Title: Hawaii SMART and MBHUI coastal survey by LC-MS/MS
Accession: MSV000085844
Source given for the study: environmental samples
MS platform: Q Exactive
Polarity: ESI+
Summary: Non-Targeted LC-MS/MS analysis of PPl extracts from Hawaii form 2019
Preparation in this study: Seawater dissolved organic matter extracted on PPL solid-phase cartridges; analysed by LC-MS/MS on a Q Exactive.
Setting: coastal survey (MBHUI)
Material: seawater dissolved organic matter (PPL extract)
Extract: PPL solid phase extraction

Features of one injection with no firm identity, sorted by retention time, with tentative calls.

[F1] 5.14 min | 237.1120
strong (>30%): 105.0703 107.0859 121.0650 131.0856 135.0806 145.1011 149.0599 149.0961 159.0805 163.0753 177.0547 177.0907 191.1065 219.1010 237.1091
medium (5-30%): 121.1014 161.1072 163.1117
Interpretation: Mass differences fit CH2O2 to 191.1065, C2H4O2 to 177.0907, C2H2O3 to 163.1117, C5H8O4 to 105.0703. Low-mass fragments fit 159.0805 C11H11O+, 149.0961 C10H13O+, 135.0806 C9H11O+, 131.0856 C10H11+, 121.1014 C9H13+, 121.0650 C8H9O+, 107.0859 C8H11+, 105.0703 C8H9+. Formula: undetermined. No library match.

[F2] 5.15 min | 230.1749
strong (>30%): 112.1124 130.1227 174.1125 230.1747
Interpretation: [M+H]+ of C12H23NO3, probably Icaridin, CCC(C)OC(=O)N1CCCCC1CCO. Likely class: Piperidines. (p = 0.81).
Structure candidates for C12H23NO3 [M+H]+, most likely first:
Icaridin, CCC(C)OC(=O)N1CCCCC1CCO, p=0.81
something else, p=0.19
Assigned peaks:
112.1124 = C7H14N+ loss of C5H10O3
130.1227 = C7H16NO+ from *N1CCCCC1CCO
174.1125 = C8H16NO3+ from *OC(=O)N1CCCCC1CCO
230.1747 = C12H24NO3+ precursor

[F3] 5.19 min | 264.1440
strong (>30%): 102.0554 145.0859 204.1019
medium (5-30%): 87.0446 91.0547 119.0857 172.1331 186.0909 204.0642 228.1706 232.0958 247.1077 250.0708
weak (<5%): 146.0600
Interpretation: Low-mass fragments fit 145.0859 C7H13O3+, 102.0554 C4H8NO2+, 91.0547 C7H7+, 87.0446 C4H7O2+. Formula: undetermined. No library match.

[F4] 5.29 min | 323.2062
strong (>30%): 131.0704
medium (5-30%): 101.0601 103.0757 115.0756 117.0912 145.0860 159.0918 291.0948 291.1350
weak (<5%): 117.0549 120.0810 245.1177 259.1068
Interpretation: Ion C15H31O7+, likely [M+H]+ of C15H30O7; structure open. (p = 0.76).
Assigned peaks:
101.0601 = C5H9O2+
103.0757 = C5H11O2+
115.0756 = C6H11O2+
117.0549 = C5H9O3+
117.0912 = C6H13O2+
131.0704 = C6H11O3+ loss of C9H20O4
145.0860 = C7H13O3+ loss of C8H18O4

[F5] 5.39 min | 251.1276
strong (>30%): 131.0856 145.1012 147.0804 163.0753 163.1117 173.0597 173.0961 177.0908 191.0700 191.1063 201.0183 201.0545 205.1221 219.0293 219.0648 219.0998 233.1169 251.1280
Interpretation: Ion C14H19O4+, likely [M+H]+ of C14H18O4; structure open. (p = 0.84).
Assigned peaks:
131.0856 = C10H11+ loss of C4H8O4
145.1012 = C11H13+ loss of C3H6O4
147.0804 = C10H11O+ loss of C4H8O3
163.0753 = C10H11O2+ loss of C4H8O2
163.1117 = C11H15O+ loss of C3H4O3
173.0597 = C11H9O2+ loss of C3H10O2
173.0961 = C12H13O+ loss of C2H6O3
177.0908 = C11H13O2+ loss of C3H6O2
191.0700 = C11H11O3+ loss of C3H8O
191.1063 = C12H15O2+ loss of C2H4O2
205.1221 = C13H17O2+ loss of CH2O2
251.1280 = C14H19O4+ precursor

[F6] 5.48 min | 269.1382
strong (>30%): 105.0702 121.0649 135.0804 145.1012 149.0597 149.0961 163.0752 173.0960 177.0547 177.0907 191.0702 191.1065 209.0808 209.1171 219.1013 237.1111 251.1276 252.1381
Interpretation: Mass differences fit H2O to 251.1276, C2H4O2 to 209.1171. Low-mass fragments fit 121.0649 C8H9O+, 105.0702 C8H9+. Formula: undetermined. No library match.

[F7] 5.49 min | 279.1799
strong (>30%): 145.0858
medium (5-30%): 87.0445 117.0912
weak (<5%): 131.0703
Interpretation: Ion C13H27O6+, likely [M+H]+ of C13H26O6; structure open. (p = 0.83).
Assigned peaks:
87.0445 = C4H7O2+ loss of C9H20O4
117.0912 = C6H13O2+ loss of C7H14O4
131.0703 = C6H11O3+ loss of C7H16O3
145.0858 = C7H13O3+ loss of C6H14O3

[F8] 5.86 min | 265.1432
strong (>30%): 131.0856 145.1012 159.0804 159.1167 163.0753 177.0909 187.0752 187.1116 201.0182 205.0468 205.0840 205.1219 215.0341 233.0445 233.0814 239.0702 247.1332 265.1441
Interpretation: Ion formula C15H21O4+; adduct and structure open. (p = 1.00).
Assigned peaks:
131.0856 = C10H11+ loss of C5H10O4
145.1012 = C11H13+ loss of C4H8O4
159.0804 = C11H11O+ loss of C4H10O3
159.1167 = C12H15+ loss of C3H6O4
163.0753 = C10H11O2+ loss of C5H10O2
177.0909 = C11H13O2+ loss of C4H8O2
187.0752 = C12H11O2+ loss of C3H10O2
187.1116 = C13H15O+ loss of C2H6O3
247.1332 = C15H19O3+ loss of H2O
265.1441 = C15H21O4+ precursor

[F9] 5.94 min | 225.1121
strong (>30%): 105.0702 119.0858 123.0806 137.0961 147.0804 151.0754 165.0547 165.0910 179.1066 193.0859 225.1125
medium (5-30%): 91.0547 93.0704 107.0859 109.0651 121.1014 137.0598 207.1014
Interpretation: Ion C12H17O4+, likely [M+H]+ of C12H16O4; structure open. (p = 0.86).
Assigned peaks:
91.0547 = C7H7+ loss of C5H10O4
93.0704 = C7H9+ loss of C5H8O4
105.0702 = C8H9+ loss of C4H8O4
107.0859 = C8H11+ loss of C4H6O4
109.0651 = C7H9O+ loss of C5H8O3
119.0858 = C9H11+ loss of C3H6O4
121.1014 = C9H13+ loss of C3H4O4
123.0806 = C8H11O+ loss of C4H6O3
137.0598 = C8H9O2+ loss of C4H8O2
137.0961 = C9H13O+ loss of C3H4O3
147.0804 = C10H11O+ loss of C2H6O3
151.0754 = C9H11O2+ loss of C3H6O2
165.0547 = C9H9O3+ loss of C3H8O
165.0910 = C10H13O2+ loss of C2H4O2
179.1066 = C11H15O2+ loss of CH2O2
193.0859 = C11H13O3+ loss of CH4O
207.1014 = C12H15O3+ loss of H2O
225.1125 = C12H17O4+ precursor

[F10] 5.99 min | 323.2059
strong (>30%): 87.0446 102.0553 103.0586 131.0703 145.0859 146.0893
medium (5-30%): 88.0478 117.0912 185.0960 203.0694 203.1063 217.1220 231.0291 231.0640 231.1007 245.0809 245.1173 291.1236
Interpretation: Ion C15H31O7+, likely [M+H]+ of C15H30O7; structure open. This scan alone may not settle the call. (p = 0.74).
Assigned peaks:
87.0446 = C4H7O2+
117.0912 = C6H13O2+
131.0703 = C6H11O3+ loss of C9H20O4
145.0859 = C7H13O3+ loss of C8H18O4

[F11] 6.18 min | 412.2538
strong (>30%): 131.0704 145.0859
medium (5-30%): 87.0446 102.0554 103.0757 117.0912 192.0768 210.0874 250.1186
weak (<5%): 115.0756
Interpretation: Ion C18H38NO9+, likely [M+NH4]+ of C18H34O9; structure open. This scan alone may not settle the call. (p = 0.81).
Assigned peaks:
87.0446 = C4H7O2+
103.0757 = C5H11O2+
115.0756 = C6H11O2+
117.0912 = C6H13O2+
131.0704 = C6H11O3+
145.0859 = C7H13O3+

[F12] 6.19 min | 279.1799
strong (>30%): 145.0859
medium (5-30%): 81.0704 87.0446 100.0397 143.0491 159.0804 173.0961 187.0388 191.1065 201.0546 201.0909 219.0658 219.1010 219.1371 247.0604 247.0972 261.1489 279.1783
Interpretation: Ion C13H27O6+, likely [M+H]+ of C13H26O6; structure open. This scan alone may not settle the call. (p = 0.82).
Assigned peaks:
81.0704 = C6H9+ loss of C7H18O6
87.0446 = C4H7O2+ loss of C9H20O4
145.0859 = C7H13O3+ loss of C6H14O3
191.1065 = C12H15O2+ loss of CH12O4
279.1783 = C13H27O6+ precursor

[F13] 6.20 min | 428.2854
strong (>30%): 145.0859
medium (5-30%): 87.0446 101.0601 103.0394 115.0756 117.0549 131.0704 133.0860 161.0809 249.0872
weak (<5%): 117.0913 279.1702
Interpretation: Candidate ion formulas, none certain: C19H42NO9+, score 0.79. The first would be C19H38O9 as [M+NH4]+. Assuming C19H42NO9+: peaks explained: 161.0809 C7H13O4+, 145.0859 C7H13O3+, 133.0860 C6H13O3+, 131.0704 C6H11O3+, 117.0913 C6H13O2+, 117.0549 C5H9O3+, 115.0756 C6H11O2+, 103.0394 C4H7O3+, 101.0601 C5H9O2+, 87.0446 C4H7O2+. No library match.

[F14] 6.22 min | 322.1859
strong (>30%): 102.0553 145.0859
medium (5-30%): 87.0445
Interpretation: Low-mass fragments fit 102.0553 C4H8NO2+, 87.0445 C4H7O2+. Formula: undetermined. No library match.

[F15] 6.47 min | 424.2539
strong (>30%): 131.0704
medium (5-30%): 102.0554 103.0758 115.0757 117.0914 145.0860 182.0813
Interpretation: Ion formula probably C19H38NO9+. (p = 0.56).
Assigned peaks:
102.0554 = C4H8NO2+
103.0758 = C5H11O2+
115.0757 = C6H11O2+
117.0914 = C6H13O2+
131.0704 = C6H11O3+
145.0860 = C7H13O3+
182.0813 = C9H12NO3+

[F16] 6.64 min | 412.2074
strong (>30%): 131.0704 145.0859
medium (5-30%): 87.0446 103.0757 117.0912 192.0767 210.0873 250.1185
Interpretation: Low-mass fragments fit 145.0859 C7H13O3+, 131.0704 C6H11O3+, 117.0912 C6H13O2+, 103.0757 C5H11O2+, 87.0446 C4H7O2+. Formula: undetermined. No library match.

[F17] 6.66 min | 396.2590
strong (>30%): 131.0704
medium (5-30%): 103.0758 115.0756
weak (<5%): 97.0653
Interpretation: Ion formula probably C18H38NO8+. (p = 0.65).
Assigned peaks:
97.0653 = C6H9O+
103.0758 = C5H11O2+
115.0756 = C6H11O2+
131.0704 = C6H11O3+

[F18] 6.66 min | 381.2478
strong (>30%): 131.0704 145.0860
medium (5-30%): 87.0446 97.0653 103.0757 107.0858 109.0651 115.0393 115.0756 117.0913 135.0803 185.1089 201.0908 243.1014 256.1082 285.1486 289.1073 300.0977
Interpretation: Ion formula probably C18H37O8+. (p = 0.54).
Assigned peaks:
87.0446 = C4H7O2+
97.0653 = C6H9O+
103.0757 = C5H11O2+
107.0858 = C8H11+
109.0651 = C7H9O+
115.0393 = C5H7O3+
115.0756 = C6H11O2+
117.0913 = C6H13O2+
131.0704 = C6H11O3+
135.0803 = C9H11O+
145.0860 = C7H13O3+
201.0908 = C13H13O2+ loss of C5H24O6

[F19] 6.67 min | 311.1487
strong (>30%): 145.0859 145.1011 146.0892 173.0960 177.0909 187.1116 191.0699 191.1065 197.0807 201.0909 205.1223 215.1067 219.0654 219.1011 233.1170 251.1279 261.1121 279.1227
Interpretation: Ion formula C16H23O6+; adduct and structure open. (p = 1.00).
Assigned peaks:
145.0859 = C7H13O3+ loss of C9H10O3
145.1011 = C11H13+ loss of C5H10O6
173.0960 = C12H13O+ loss of C4H10O5
177.0909 = C11H13O2+ loss of C5H10O4
187.1116 = C13H15O+ loss of C3H8O5
191.0699 = C11H11O3+ loss of C5H12O3
191.1065 = C12H15O2+ loss of C4H8O4
197.0807 = C10H13O4+ loss of C6H10O2
201.0909 = C13H13O2+ loss of C3H10O4
205.1223 = C13H17O2+ loss of C3H6O4
215.1067 = C14H15O2+ loss of C2H8O4
233.1170 = C14H17O3+ loss of C2H6O3
251.1279 = C14H19O4+ loss of C2H4O2
261.1121 = C15H17O4+ loss of CH6O2
279.1227 = C15H19O5+ loss of CH4O

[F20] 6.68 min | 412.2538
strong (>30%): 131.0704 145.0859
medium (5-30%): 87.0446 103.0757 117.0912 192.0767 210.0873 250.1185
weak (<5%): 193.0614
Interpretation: Ion C18H38NO9+, likely [M+NH4]+ of C18H34O9; structure open. This scan alone may not settle the call. (p = 0.83).
Assigned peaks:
87.0446 = C4H7O2+
103.0757 = C5H11O2+
117.0912 = C6H13O2+
131.0704 = C6H11O3+
145.0859 = C7H13O3+

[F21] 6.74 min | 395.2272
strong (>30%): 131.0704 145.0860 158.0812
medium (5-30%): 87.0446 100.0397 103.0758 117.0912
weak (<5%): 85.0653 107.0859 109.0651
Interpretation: Ion C18H35O9+, likely [M+H]+ of C18H34O9; structure open. Likely class: Carboxylic acids and derivatives. This ion alone may not settle the call. (p = 0.83).
Assigned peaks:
85.0653 = C5H9O+
87.0446 = C4H7O2+
103.0758 = C5H11O2+
107.0859 = C8H11+
109.0651 = C7H9O+
117.0912 = C6H13O2+
131.0704 = C6H11O3+
145.0860 = C7H13O3+

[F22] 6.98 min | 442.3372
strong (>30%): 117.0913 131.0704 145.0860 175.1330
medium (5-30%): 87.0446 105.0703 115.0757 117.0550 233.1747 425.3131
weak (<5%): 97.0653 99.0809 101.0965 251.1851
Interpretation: [M+NH4]+ of C21H44O8; a weak lead is PPG (7), CC(O)COC(C)COC(C)COC(C)COC(C)COC(C)COC(C)CO or something close to it. Likely class: Organooxygen compounds. (p = 0.66).
Structure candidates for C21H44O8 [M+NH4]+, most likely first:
PPG (7), CC(O)COC(C)COC(C)COC(C)COC(C)COC(C)COC(C)CO, p=0.40
OCCCOCCCOCCCOCCCOCCCOCCCOCCCO, p=0.16
something else, p=0.44
Assigned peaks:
87.0446 = C4H7O2+
97.0653 = C6H9O+
99.0809 = C6H11O+
101.0965 = C6H13O+
105.0703 = C8H9+
115.0757 = C6H11O2+
117.0550 = C5H9O3+
117.0913 = C6H13O2+
131.0704 = C6H11O3+
145.0860 = C7H13O3+
175.1330 = C9H19O3+
233.1747 = C12H25O4+
425.3131 = C21H45O8+ loss of NH3

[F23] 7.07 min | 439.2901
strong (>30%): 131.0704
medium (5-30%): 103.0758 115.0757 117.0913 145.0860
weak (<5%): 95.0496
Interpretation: Ion C21H43O9+, likely [M+H]+ of C21H42O9; structure open. Likely class: Organooxygen compounds. (p = 0.82).
Structure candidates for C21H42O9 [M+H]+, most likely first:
CC(O)COC(C)COC(C)COC(C)COC(C)COC(C)COC(C)C(=O)O (in silico), p=0.15
CC(O)COC(C)COC(C)COC(C)COC(C)COC(C)COCCC(=O)O, p=0.09
something else, p=0.76
Assigned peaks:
95.0496 = C6H7O+
103.0758 = C5H11O2+
115.0757 = C6H11O2+
117.0913 = C6H13O2+
131.0704 = C6H11O3+
145.0860 = C7H13O3+

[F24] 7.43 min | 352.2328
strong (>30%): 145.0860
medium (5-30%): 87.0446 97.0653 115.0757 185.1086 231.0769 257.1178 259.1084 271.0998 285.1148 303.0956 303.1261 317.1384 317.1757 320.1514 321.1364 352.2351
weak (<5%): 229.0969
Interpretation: Ion formula probably C16H34NO7+. (p = 0.52).
Assigned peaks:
87.0446 = C4H7O2+
97.0653 = C6H9O+
115.0757 = C6H11O2+
145.0860 = C7H13O3+
352.2351 = C16H34NO7+ precursor

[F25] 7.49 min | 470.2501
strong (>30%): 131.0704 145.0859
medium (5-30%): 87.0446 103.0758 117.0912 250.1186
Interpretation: Low-mass fragments fit 145.0859 C7H13O3+, 131.0704 C6H11O3+, 117.0912 C6H13O2+, 103.0758 C5H11O2+, 87.0446 C4H7O2+. Formula: undetermined. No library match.
